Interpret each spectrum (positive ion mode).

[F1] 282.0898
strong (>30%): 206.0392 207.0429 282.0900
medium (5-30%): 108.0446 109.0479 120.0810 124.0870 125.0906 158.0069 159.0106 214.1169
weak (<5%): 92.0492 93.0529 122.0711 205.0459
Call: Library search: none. No confident formula. By mass alone: 124.0870 C6H10N3+, 120.0810 C8H10N+, 108.0446 C6H6NO+, 92.0492 C6H6N+. It comes off at 2.0 min.

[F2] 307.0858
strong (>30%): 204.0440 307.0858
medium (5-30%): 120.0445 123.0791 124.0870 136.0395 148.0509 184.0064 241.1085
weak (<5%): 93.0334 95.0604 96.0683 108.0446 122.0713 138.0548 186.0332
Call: [M+H]+ of C13H14N4O3S, probably Cc1cc(C)nc(NS(=O)(=O)c2ccc(NC=O)cc2)n1. Class: Benzene and substituted derivatives. It comes off at 2.0 min.
Ranked candidates for C13H14N4O3S [M+H]+: Cc1cc(C)nc(NS(=O)(=O)c2ccc(NC=O)cc2)n1, p=0.73 | none of these, p=0.27
Annotated peaks: 307.0858 = precursor | 241.1085 = C13H13N4O+ (loss of H2O2S) | 204.0440 = C6H10N3O3S+ | 184.0064 = C7H6NO3S+ (*S(=O)(=O)c1ccc(NC=O)cc1) | 148.0509 = C7H6N3O+ | 138.0548 = C7H8NO2+ | 136.0395 = C7H6NO2+ | 124.0870 = C6H10N3+ (*Nc1nc(C)cc(C)n1) | 123.0791 = C6H9N3+• | 122.0713 = C6H8N3+ (*Nc1nc(C)cc(C)n1) | 120.0445 = C7H6NO+ (*c1ccc(NC=O)cc1) | 108.0446 = C6H6NO+ | 95.0604 = C5H7N2+ | 93.0334 = C6H5O+

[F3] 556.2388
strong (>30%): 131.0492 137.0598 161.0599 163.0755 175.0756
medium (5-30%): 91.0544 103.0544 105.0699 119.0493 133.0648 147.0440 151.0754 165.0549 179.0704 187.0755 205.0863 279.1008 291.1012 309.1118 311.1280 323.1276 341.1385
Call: Tentatively COc1cc(C(OC2OC(CO)C(O)C(O)C2O)C(CO)Oc2ccc(C=CCO)cc2OC)ccc1O or a related isomer (C26H34O12, [M+NH4]+). It comes off at 2.0 min.
Ranked candidates for C26H34O12 [M+NH4]+: Citrusin A, COc1cc(C=CCO)ccc1OC(CO)C(O)c1ccc(OC2OC(CO)C(O)C(O)C2O)c(OC)c1, p=0.30 | COc1ccc(C(OC2OC(CO)C(O)C(O)C2O)C(CO)Oc2ccc(C=CCO)cc2OC)cc1O, p=0.13 | COc1cc(C(OC2OC(CO)C(O)C(O)C2O)C(CO)Oc2ccc(C=CCO)cc2OC)ccc1O, p=0.11 | COc1cc(C(O)C(CO)Oc2ccc(C=CCOC3OC(CO)C(O)C(O)C3O)cc2OC)ccc1O, p=0.07 | COc1cc(C(O)C(COC2OC(CO)C(O)C(O)C2O)Oc2ccc(C=CCO)cc2OC)ccc1O, p=0.07 | none of these, p=0.32
Annotated peaks: 291.1012 = C19H15O3+ | 279.1008 = C18H15O3+ | 205.0863 = C12H13O3+ | 187.0755 = C12H11O2+ | 179.0704 = C10H11O3+ | 175.0756 = C11H11O2+ | 165.0549 = C9H9O3+ | 163.0755 = C10H11O2+ | 161.0599 = C10H9O2+ | 151.0754 = C9H11O2+ | 147.0440 = C9H7O2+ | 137.0598 = C8H9O2+ | 133.0648 = C9H9O+ | 131.0492 = C9H7O+ | 119.0493 = C8H7O+ | 105.0699 = C8H9+ | 103.0544 = C8H7+ | 91.0544 = C7H7+

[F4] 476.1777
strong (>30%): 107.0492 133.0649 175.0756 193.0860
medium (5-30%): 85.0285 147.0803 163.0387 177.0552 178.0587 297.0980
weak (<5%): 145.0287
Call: Ion C20H30NO12+, likely [M+NH4]+ of C20H26O12; structure open. It comes off at 2.0 min.
Annotated peaks: 297.0980 = C14H17O7+ | 193.0860 = C11H13O3+ | 177.0552 = C10H9O3+ | 175.0756 = C11H11O2+ | 163.0387 = C9H7O3+ | 147.0803 = C10H11O+ | 145.0287 = C9H5O2+ | 133.0649 = C9H9O+ | 107.0492 = C7H7O+ | 85.0285 = C4H5O2+

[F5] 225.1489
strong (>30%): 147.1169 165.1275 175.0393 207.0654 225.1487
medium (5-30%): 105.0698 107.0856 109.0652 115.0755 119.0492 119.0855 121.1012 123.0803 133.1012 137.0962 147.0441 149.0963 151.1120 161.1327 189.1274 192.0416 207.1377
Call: Ion C13H21O3+, likely [M+H]+ of C13H20O3; structure open. It comes off at 2.1 min.
Annotated peaks: 225.1487 = precursor | 207.1377 = C13H19O2+ (loss of H2O) | 189.1274 = C13H17O+ (loss of 2 H2O) | 165.1275 = C11H17O+ (loss of C2H4O2) | 161.1327 = C12H17+ (loss of CH2O2 + H2O) | 151.1120 = C10H15O+ (loss of C3H6O2) | 149.0963 = C10H13O+ (loss of C3H8O2) | 147.1169 = C11H15+ (loss of C2H6O3) | 137.0962 = C9H13O+ (loss of C4H8O2) | 133.1012 = C10H13+ (loss of C3H8O3) | 123.0803 = C8H11O+ | 121.1012 = C9H13+ | 119.0855 = C9H11+ | 119.0492 = C8H7O+ | 115.0755 = C6H11O2+ | 109.0652 = C7H9O+ | 107.0856 = C8H11+ | 105.0698 = C8H9+

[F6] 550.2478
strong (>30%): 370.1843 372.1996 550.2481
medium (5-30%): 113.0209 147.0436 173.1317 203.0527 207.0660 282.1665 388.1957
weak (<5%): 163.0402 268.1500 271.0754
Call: Ion C22H41NNaO13+, likely [M+Na]+ of C22H41NO13; structure open. It comes off at 2.1 min.
Annotated peaks: 550.2481 = precursor | 372.1996 = C16H31NNaO7+ | 370.1843 = C16H29NNaO7+ | 271.0754 = C19H11O2+ | 207.0660 = C11H11O4+ | 203.0527 = C6H12NaO6+ | 173.1317 = C13H17+ | 147.0436 = C9H7O2+ | 113.0209 = C3H6NaO3+

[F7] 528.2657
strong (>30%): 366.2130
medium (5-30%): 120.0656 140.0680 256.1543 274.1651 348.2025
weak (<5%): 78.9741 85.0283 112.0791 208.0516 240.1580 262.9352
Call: Ion C22H42NO13+, likely [M+H]+ of C22H41NO13; structure open. It comes off at 2.1 min.
Annotated peaks: 366.2130 = C16H32NO8+ | 348.2025 = C16H30NO7+ | 274.1651 = C13H24NO5+ | 256.1543 = C13H22NO4+ | 120.0656 = C4H10NO3+

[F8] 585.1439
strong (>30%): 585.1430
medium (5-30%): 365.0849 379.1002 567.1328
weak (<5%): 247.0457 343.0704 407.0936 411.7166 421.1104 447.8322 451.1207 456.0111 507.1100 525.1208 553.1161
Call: Ion C23H30NaO16+, likely [M+Na]+ of C23H30O16; structure open. It comes off at 2.2 min.
Annotated peaks: 585.1430 = precursor | 567.1328 = C23H28NaO15+ (loss of H2O) | 553.1161 = C22H26NaO15+ (loss of CH4O) | 525.1208 = C21H26NaO14+ (loss of C2H4O2) | 507.1100 = C21H24NaO13+ (loss of C2H6O3) | 451.1207 = C19H24NaO11+ | 421.1104 = C18H22NaO10+ | 379.1002 = C16H20NaO9+ | 365.0849 = C15H18NaO9+ | 247.0457 = C9H11O8+

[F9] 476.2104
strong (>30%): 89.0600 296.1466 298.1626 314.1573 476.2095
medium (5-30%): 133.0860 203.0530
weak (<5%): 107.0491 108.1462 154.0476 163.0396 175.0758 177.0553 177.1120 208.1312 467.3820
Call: Tentative composition C19H35NNaO11+. It comes off at 2.2 min.
Annotated peaks: 476.2095 = precursor | 314.1573 = C13H25NNaO6+ | 298.1626 = C13H25NNaO5+ | 296.1466 = C13H23NNaO5+ | 208.1312 = C10H19NNaO2+ | 203.0530 = C6H12NaO6+ | 177.1120 = C8H17O4+ | 177.0553 = C10H9O3+ | 175.0758 = C11H11O2+ | 154.0476 = C5H9NNaO3+ | 133.0860 = C6H13O3+ | 107.0491 = C7H7O+ | 89.0600 = C4H9O2+

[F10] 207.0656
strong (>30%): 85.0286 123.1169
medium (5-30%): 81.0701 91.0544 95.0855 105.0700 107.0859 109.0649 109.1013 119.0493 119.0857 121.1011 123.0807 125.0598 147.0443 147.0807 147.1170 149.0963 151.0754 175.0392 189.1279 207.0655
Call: Ion formula C11H11O4+; adduct and structure open. It comes off at 2.2 min.
Annotated peaks: 207.0655 = precursor | 175.0392 = C10H7O3+ (loss of CH4O) | 151.0754 = C9H11O2+ (loss of C2O2) | 147.0443 = C9H7O2+ (loss of C2H4O2) | 125.0598 = C7H9O2+ (loss of C4H2O2) | 123.0807 = C8H11O+ (loss of C3O3) | 119.0857 = C9H11+ (loss of C2O4) | 119.0493 = C8H7O+ (loss of C3H4O3) | 109.0649 = C7H9O+ (loss of C4H2O3) | 107.0859 = C8H11+ (loss of C3O4) | 105.0700 = C8H9+ | 91.0544 = C7H7+ | 85.0286 = C4H5O2+

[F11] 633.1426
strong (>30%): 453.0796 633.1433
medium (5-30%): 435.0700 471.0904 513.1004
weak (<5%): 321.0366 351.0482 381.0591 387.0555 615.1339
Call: Tentatively Lutonarin, O=c1cc(-c2ccc(O)c(O)c2)oc2cc(OC3OC(CO)C(O)C(O)C3O)c(C3OC(CO)C(O)C(O)C3O)c(O)c12 or a related isomer (C27H30O16, [M+Na]+). Class: Flavonoids. It comes off at 2.2 min.
Ranked candidates for C27H30O16 [M+Na]+: Lutonarin, O=c1cc(-c2ccc(O)c(O)c2)oc2cc(OC3OC(CO)C(O)C(O)C3O)c(C3OC(CO)C(O)C(O)C3O)c(O)c12, p=0.20 | Meloside L, O=c1cc(-c2ccc(O)c(O)c2)oc2cc(O)c(C3OC(CO)C(O)C(O)C3OC3OC(CO)C(O)C(O)C3O)c(O)c12, p=0.06 | 2''-O-Galactopyranosylorientin, O=c1cc(-c2ccc(O)c(O)c2)oc2c(C3OC(CO)C(O)C(O)C3OC3OC(CO)C(O)C(O)C3O)c(O)cc(O)c12, p=0.04 | none of these, p=0.70
Annotated peaks: 633.1433 = precursor | 615.1339 = C27H28NaO15+ (loss of H2O) | 513.1004 = C23H22NaO12+ | 471.0904 = C21H20NaO11+ | 453.0796 = C21H18NaO10+ | 435.0700 = C21H16NaO9+ | 387.0555 = C15H15O12+ | 381.0591 = C18H14NaO8+ | 351.0482 = C17H12NaO7+ | 321.0366 = C16H10NaO6+

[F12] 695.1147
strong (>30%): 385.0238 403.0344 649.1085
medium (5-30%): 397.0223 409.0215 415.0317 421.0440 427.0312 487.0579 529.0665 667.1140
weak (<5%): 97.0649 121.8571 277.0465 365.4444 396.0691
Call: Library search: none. Formula candidates: C35H23N2O14+, score 0.26. Losses from the precursor: CH2O2 to 649.1085. It comes off at 2.2 min.

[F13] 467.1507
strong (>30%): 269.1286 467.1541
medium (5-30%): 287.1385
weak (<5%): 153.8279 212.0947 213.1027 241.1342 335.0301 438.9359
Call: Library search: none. Formula candidates: C17H27N2O13+, score 0.25. It comes off at 2.2 min.

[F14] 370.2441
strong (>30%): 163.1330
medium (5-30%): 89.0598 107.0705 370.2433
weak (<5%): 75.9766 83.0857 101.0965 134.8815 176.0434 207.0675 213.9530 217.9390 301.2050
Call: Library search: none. Formula candidates: C16H36NO8+, score 0.79. The first would be C16H32O8 as [M+NH4]+. Assuming C16H36NO8+: main product ions: 163.1330 C8H19O3+, 107.0705 C4H11O3+, 89.0598 C4H9O2+. It comes off at 2.2 min.

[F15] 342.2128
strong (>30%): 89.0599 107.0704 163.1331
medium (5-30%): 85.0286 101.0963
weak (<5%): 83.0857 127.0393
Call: Likely CCCCOCCOCCOC1OC(CO)C(O)C(O)C1O or a close isomer (C14H28O8, [M+NH4]+). Class: Organooxygen compounds. It comes off at 2.2 min.
Ranked candidates for C14H28O8 [M+NH4]+: CCCCOCCOCCOC1OC(CO)C(O)C(O)C1O, p=0.74 | none of these, p=0.26
Annotated peaks: 163.1331 = C8H19O3+ | 107.0704 = C4H11O3+ | 101.0963 = C6H13O+ | 89.0599 = C4H9O2+ | 85.0286 = C4H5O2+

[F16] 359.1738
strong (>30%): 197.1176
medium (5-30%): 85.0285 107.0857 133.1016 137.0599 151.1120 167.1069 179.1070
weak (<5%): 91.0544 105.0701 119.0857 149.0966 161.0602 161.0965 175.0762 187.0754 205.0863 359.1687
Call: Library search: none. No confident formula. By mass alone: 167.1069 C10H15O2+, 151.1120 C10H15O+, 137.0599 C8H9O2+, 133.1016 C10H13+, 107.0857 C8H11+, 85.0285 C4H5O2+. It comes off at 2.2 min.

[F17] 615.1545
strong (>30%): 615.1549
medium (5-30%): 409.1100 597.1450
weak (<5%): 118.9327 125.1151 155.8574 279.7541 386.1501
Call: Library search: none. Formula candidates: C19H36O20P+, score 0.75. The first would be C19H35O20P as [M+H]+. Assuming C19H36O20P+: main product ions: 597.1450 C19H34O19P+, 409.1100 C12H26O13P+. Losses from the precursor: H2O to 597.1450. It comes off at 2.2 min.

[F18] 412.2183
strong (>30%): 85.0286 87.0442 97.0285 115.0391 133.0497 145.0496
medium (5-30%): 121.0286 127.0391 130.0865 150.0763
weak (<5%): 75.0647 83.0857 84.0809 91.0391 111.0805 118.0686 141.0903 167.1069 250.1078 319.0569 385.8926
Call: Tentatively CC(C)=CCCOC1OC(COC2OCC(O)(CO)C2O)C(O)C(O)C1O or a related isomer (C17H30O10, [M+NH4]+). Class: Fatty Acyls. It comes off at 2.2 min.
Annotated peaks: 150.0763 = C5H12NO4+ | 145.0496 = C6H9O4+ | 133.0497 = C5H9O4+ | 127.0391 = C6H7O3+ | 121.0286 = C7H5O2+ | 115.0391 = C5H7O3+ | 97.0285 = C5H5O2+ | 87.0442 = C4H7O2+ | 85.0286 = C4H5O2+

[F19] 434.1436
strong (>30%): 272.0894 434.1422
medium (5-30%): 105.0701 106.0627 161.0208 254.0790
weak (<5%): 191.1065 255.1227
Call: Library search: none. Formula candidates: C19H25NNaO9+, score 0.19; C14H29NO12P+, score 0.18. Losses from the precursor: C6H10O5 to 272.0894, C6H12O6 to 254.0790. By mass alone: 105.0701 C8H9+. It comes off at 2.2 min.

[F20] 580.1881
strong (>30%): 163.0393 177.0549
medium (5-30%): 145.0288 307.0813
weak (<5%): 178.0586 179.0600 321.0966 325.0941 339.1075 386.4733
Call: Ion C23H34NO16+, likely [M+NH4]+ of C23H30O16; structure open. This ion alone may not settle the call. It comes off at 2.2 min.
Annotated peaks: 307.0813 = C15H15O7+ | 177.0549 = C10H9O3+ | 163.0393 = C9H7O3+ | 145.0288 = C9H5O2+

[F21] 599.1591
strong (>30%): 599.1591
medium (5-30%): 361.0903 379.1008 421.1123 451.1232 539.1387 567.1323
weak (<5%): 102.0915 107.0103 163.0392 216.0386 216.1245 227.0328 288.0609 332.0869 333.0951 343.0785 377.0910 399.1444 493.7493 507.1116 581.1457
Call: Ion C24H32NaO16+, likely [M+Na]+ of C24H32O16; structure open. It comes off at 2.3 min.
Annotated peaks: 599.1591 = precursor | 567.1323 = C23H28NaO15+ (loss of CH4O) | 539.1387 = C22H28NaO14+ (loss of C2H4O2) | 507.1116 = C21H24NaO13+ (loss of C3H8O3) | 451.1232 = C21H23O11+ | 399.1444 = C22H23O7+ | 379.1008 = C16H20NaO9+ | 361.0903 = C16H18NaO8+ | 343.0785 = C16H16NaO7+ | 333.0951 = C15H18NaO7+ | 216.0386 = C10H9NaO4+• | 163.0392 = C9H7O3+ | 107.0103 = C4H4NaO2+

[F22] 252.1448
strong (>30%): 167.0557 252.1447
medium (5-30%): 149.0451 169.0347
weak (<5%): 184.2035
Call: Likely siloxane background ion. It comes off at 2.4 min.

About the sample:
Organism: Cucumis melo (melon)
Instrument: Q Exactive
Treatment: co-inoculation Pseudomonas chlororaphis 1606 + Bacillus subtilis triple mutant
Material: leaves
Time: 5 days
Study: bacterized leaves
Keywords: Leaves changes after bacterization
Accession: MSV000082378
